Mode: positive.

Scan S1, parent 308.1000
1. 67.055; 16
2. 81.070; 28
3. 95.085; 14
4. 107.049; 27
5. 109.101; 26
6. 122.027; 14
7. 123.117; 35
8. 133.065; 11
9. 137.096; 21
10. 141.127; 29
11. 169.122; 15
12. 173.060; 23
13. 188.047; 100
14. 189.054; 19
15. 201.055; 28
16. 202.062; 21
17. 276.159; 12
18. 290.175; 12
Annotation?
Small ions: 107.049 C7H7O+, 95.085 C7H11+, 81.070 C6H9+, 67.055 C5H7+. Candidate ion formulas, none certain: C10H19N3O6P+ 0.21. It comes off at 3.3 min.

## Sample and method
Organism: Mus musculus
Instrument: Q Exactive
Extract: methanol-water (4:1)
Strain: C57BL/6N
Method: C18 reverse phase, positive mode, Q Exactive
Treatment: sleep deprivation
Material: serum
Data set: ONR Primary - plasma
Keywords: sleep, GNPS, plasma, metabolomics
Repository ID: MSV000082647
